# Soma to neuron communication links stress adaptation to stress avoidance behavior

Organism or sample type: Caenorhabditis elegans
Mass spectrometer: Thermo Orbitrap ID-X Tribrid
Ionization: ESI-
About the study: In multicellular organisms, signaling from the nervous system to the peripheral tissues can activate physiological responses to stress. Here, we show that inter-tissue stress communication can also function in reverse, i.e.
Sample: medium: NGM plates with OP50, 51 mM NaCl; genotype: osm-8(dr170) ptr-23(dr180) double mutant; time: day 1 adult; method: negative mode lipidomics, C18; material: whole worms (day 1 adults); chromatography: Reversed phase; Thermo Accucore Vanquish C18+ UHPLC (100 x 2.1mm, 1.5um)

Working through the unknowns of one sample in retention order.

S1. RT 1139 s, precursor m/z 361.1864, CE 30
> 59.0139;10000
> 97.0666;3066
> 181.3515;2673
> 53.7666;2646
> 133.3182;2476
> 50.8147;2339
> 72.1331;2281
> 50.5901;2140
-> Composition C17H29O8-; not identified further. This scan alone may not settle the call. Some main peaks are unassigned, so the spectrum may be mixed. The spectrum may be mixed.

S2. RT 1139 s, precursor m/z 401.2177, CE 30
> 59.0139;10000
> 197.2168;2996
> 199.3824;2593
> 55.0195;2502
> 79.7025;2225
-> Composition C20H33O8-; not identified further. (p = 1.00) The spectrum may be mixed.
Peak assignments: 59.0139 C2H3O2-; 55.0195 C3H3O-

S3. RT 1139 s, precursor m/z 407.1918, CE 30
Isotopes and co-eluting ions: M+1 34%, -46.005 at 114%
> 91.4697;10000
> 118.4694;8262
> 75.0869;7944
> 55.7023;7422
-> Best ion formula, uncertain: C18H31O10-. This scan alone may not settle the call. Some main peaks are unassigned, so the spectrum may be mixed.

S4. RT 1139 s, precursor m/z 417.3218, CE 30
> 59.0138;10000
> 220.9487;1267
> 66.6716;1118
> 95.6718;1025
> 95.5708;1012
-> Composition C23H45O6-; not identified further. This scan alone may not settle the call. (p = 0.95) The spectrum may be mixed.
Peak assignments: 59.0138 C2H3O2-

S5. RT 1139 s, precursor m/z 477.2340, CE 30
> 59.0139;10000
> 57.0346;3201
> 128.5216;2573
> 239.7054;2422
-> Best ion formula, uncertain: C22H37O11-. This scan alone may not settle the call. (p = 0.71) The spectrum may be mixed.
Peak assignments: 59.0139 C2H3O2-; 57.0346 C3H5O-

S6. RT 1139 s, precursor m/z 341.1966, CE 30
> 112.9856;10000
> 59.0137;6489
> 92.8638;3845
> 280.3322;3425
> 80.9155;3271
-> Best ion formula, uncertain: C18H29O6-. Some main peaks are unassigned, so the spectrum may be mixed. The spectrum may be mixed.

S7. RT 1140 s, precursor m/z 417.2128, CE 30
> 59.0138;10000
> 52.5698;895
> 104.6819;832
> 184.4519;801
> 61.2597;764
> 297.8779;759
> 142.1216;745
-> Composition C20H33O9-; not identified further. This scan alone may not settle the call. (p = 0.95) The spectrum may be mixed.
Peak assignments: 59.0138 C2H3O2-

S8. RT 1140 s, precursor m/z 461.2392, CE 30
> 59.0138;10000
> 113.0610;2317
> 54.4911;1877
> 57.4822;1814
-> Composition C22H37O10-; not identified further. (p = 0.93) The spectrum may be mixed.
Peak assignments: 113.0610 C6H9O2-; 59.0138 C2H3O2-

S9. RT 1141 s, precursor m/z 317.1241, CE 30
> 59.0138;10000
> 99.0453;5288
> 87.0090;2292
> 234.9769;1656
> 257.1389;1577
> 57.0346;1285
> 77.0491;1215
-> Composition C14H21O8-; not identified further. This scan alone may not settle the call. (p = 0.93) The spectrum may be mixed.
Peak assignments: 99.0453 C5H7O2-; 87.0090 C3H3O3-; 59.0138 C2H3O2-; 57.0346 C3H5O-

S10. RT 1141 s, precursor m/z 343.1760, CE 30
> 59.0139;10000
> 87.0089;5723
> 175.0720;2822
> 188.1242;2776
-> Best ion formula, uncertain: C17H27O7-. (p = 0.85) The spectrum may be mixed.
Peak assignments: 87.0089 C3H3O3-; 59.0139 C2H3O2-

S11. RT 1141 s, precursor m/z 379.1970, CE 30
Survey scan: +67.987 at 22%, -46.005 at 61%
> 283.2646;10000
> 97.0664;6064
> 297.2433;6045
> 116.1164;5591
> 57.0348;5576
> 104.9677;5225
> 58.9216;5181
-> Best ion formula, uncertain: C17H31O9-. This scan alone may not settle the call. Some main peaks are unassigned, so the spectrum may be mixed.

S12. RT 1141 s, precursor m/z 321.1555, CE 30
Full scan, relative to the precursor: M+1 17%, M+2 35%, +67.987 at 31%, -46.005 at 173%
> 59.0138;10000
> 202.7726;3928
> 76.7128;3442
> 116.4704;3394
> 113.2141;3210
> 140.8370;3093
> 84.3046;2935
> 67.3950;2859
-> Composition C14H25O8-; not identified further. This scan alone may not settle the call. Some main peaks are unassigned, so the spectrum may be mixed.

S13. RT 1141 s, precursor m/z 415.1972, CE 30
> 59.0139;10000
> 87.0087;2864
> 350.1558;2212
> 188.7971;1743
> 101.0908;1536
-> Composition C20H31O9-; not identified further. This scan alone may not settle the call. (p = 0.96) The spectrum may be mixed.
Peak assignments: 87.0087 C3H3O3-; 59.0139 C2H3O2-

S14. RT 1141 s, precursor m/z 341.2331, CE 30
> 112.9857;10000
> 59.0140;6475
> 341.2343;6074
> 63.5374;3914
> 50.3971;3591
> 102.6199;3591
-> Best ion formula, uncertain: C19H33O5-. Some main peaks are unassigned, so the spectrum may be mixed. The spectrum may be mixed.

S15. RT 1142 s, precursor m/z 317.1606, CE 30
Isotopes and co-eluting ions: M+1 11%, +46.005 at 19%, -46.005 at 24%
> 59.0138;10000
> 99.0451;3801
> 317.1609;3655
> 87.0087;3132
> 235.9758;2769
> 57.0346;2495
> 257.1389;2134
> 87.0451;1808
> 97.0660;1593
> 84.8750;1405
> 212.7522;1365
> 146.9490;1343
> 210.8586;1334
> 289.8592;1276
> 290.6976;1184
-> Best ion formula, uncertain: C15H25O7-. (p = 0.84).
Peak assignments: 317.1609 C15H25O7- precursor; 257.1389 C13H21O5- (C2H4O2 lost); 99.0451 C5H7O2-; 97.0660 C6H9O-; 87.0451 C4H7O2-; 87.0087 C3H3O3-; 59.0138 C2H3O2-; 57.0346 C3H5O-

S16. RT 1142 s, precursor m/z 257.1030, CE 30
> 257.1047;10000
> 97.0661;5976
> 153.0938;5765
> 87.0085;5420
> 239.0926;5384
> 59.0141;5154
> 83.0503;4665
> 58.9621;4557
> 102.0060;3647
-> Best ion formula, uncertain: C12H17O6-. (p = 0.65) The spectrum may be mixed.
Peak assignments: 257.1047 C12H17O6- precursor; 239.0926 C12H15O5- (H2O lost); 97.0661 C6H9O-; 87.0085 C3H3O3-; 83.0503 C5H7O-; 59.0141 C2H3O2-
Ranked candidates for C12H18O6 [M-H]-: 5,8-dioxododecanedioic acid, O=C(O)CCCC(=O)CCC(=O)CCCC(=O)O, p=0.16; something else, p=0.84

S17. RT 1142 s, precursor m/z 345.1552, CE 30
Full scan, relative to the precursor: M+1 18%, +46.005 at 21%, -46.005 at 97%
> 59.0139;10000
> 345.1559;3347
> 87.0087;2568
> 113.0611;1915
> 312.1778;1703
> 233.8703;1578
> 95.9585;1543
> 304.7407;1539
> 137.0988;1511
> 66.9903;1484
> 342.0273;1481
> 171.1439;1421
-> Best ion formula, uncertain: C16H25O8-. (p = 0.59).
Peak assignments: 345.1559 C16H25O8- precursor; 113.0611 C6H9O2-; 87.0087 C3H3O3-; 59.0139 C2H3O2-

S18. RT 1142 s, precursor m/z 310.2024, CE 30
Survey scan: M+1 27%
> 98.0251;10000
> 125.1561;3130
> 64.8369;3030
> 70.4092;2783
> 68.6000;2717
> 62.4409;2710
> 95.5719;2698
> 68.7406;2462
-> Best ion formula, uncertain: C17H28NO4-. This scan alone may not settle the call. Some main peaks are unassigned, so the spectrum may be mixed.

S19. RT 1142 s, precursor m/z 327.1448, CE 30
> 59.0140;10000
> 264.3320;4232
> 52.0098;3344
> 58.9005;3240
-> Best ion formula, uncertain: C16H23O7-. This scan alone may not settle the call. The spectrum may be mixed.

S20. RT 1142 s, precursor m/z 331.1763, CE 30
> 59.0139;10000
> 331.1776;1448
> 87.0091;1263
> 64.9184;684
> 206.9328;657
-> Composition C16H27O7-; not identified further. This scan alone may not settle the call. (p = 0.95) The spectrum may be mixed.
Peak assignments: 331.1776 C16H27O7- precursor; 87.0091 C3H3O3-; 59.0139 C2H3O2-

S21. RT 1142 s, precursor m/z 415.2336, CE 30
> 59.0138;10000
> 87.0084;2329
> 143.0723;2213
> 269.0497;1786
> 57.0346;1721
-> Composition C21H35O8-; not identified further. This scan alone may not settle the call. (p = 0.96) The spectrum may be mixed.
Peak assignments: 143.0723 C7H11O3-; 87.0084 C3H3O3-; 59.0138 C2H3O2-; 57.0346 C3H5O-

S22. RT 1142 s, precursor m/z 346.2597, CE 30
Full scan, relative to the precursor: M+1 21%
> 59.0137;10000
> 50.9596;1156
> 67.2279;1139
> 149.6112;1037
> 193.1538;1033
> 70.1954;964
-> Composition C18H36NO5-; not identified further. (p = 0.97).
Peak assignments: 59.0137 C2H3O2-

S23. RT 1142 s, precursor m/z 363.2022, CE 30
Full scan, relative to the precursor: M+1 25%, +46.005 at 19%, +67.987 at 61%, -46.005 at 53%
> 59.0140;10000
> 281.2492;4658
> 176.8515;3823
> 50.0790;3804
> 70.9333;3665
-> Composition C17H31O8-; not identified further. This scan alone may not settle the call. Some main peaks are unassigned, so the spectrum may be mixed.

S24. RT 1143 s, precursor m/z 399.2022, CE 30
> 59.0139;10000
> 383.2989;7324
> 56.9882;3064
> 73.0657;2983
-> Best ion formula, uncertain: C20H31O8-. (p = 0.66) The spectrum may be mixed.
Peak assignments: 73.0657 C4H9O-; 59.0139 C2H3O2-

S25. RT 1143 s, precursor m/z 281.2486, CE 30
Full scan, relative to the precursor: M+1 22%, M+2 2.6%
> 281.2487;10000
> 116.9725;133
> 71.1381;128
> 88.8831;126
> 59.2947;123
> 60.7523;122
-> Best ion formula, uncertain: C18H33O2-. This scan alone may not settle the call.
